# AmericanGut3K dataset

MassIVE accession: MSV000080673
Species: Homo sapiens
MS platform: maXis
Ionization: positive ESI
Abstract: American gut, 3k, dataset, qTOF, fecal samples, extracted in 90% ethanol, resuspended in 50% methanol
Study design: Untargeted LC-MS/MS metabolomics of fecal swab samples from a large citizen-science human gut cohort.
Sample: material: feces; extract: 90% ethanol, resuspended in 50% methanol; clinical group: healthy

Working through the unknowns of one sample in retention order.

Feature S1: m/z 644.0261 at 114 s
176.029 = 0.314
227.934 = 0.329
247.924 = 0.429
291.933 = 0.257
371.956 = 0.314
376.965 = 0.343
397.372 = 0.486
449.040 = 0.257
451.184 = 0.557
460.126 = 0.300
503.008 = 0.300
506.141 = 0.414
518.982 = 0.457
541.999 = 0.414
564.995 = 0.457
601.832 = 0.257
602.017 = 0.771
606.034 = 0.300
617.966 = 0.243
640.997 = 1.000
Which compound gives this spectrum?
Losses from the precursor: C2H2O to 602.017, C2H8NO4P to 503.008.

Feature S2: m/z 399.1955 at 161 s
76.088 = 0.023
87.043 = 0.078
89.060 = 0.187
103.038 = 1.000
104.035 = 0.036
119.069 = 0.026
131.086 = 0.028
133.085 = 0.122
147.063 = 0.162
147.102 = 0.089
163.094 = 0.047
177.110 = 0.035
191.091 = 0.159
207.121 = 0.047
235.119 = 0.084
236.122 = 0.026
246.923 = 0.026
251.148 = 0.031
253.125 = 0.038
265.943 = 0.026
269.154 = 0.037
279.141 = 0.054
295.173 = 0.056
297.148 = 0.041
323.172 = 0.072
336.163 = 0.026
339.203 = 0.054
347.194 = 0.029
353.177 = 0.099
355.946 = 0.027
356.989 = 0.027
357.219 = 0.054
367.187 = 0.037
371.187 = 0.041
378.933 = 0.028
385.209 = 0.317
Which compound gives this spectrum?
Small ions: 147.102 C7H15O3+, 103.038 C4H7O3+, 89.060 C4H9O2+. Often a marker: 89.060 (polyethylene glycol unit); isomers are possible.

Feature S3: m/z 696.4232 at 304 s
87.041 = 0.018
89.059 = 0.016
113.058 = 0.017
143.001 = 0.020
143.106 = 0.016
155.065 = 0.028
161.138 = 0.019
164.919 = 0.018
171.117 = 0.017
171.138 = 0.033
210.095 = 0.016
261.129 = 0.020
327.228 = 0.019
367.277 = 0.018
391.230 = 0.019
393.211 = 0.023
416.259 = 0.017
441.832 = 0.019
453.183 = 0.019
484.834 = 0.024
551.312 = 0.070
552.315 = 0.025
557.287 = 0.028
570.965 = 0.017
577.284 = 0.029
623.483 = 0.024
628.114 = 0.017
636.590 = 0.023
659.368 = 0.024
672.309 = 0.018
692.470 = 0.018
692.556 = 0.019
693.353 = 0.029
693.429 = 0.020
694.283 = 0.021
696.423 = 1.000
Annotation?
Small ions: 171.138 C10H19O2+, 171.117 C13H15+, 89.059 C4H9O2+. Often a marker: 89.059 (polyethylene glycol unit); isomers are possible.

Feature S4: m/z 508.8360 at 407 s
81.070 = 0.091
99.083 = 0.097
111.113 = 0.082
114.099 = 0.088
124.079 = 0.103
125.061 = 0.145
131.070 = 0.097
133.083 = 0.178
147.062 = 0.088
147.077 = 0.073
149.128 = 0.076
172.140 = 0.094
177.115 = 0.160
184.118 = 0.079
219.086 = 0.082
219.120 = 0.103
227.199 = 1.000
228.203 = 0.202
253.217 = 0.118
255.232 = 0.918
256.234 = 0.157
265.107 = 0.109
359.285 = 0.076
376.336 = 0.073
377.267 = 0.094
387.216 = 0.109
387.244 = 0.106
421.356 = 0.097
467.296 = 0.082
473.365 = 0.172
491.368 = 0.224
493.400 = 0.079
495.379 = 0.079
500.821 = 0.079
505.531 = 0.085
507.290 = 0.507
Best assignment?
Small ions: 149.128 C6H17N2O2+, 81.070 C6H9+.
